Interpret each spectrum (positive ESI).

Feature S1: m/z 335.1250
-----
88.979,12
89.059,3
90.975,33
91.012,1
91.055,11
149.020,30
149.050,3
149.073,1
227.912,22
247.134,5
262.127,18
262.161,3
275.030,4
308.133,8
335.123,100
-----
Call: Ion formula probably C19H20NaO4+.

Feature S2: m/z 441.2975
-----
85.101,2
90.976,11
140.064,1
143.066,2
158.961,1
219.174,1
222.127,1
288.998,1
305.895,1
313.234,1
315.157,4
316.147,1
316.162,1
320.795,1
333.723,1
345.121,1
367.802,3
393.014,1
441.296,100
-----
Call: Ion formula probably C26H42NaO4+. The call may need more than this one scan.

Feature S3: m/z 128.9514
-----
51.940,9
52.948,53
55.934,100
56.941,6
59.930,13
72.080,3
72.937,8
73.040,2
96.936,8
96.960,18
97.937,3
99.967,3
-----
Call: Likely inorganic or metal-containing ion.

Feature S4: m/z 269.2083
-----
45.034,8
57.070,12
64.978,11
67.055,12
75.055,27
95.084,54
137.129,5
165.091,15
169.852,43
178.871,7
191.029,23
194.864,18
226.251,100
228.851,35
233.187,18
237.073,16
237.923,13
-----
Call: Neutral losses: 2 H2O to 233.187. Low-mass fragments fit 67.055 C5H7+, 57.070 C4H9+, 45.034 C2H5O+.

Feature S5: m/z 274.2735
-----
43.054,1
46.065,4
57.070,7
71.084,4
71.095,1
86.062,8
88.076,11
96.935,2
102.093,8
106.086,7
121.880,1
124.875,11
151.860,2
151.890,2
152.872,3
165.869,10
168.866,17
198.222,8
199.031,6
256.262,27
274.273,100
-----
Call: [M+H]+ of C16H35NO2; a weak lead is Lauryldiethanolamine, CCCCCCCCCCCCN(CCO)CCO or something close to it.

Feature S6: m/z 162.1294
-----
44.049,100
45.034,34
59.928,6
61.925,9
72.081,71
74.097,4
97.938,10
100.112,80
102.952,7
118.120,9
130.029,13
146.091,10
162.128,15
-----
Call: Low-mass fragments fit 100.112 C6H14N+, 72.081 C4H10N+, 44.049 C2H6N+.

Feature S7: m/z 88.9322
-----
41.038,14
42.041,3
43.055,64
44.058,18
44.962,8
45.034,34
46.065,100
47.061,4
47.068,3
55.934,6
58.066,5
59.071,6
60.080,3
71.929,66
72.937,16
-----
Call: Probably not a sample metabolite as such: iron adduct ion, FeHO2+.

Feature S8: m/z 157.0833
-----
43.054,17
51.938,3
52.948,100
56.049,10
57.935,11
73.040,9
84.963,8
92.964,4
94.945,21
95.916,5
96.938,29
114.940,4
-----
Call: Likely inorganic or metal-containing ion.

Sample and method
Species: Homo sapiens
Instrument: 6545 Q-TOF LC/MS
Project: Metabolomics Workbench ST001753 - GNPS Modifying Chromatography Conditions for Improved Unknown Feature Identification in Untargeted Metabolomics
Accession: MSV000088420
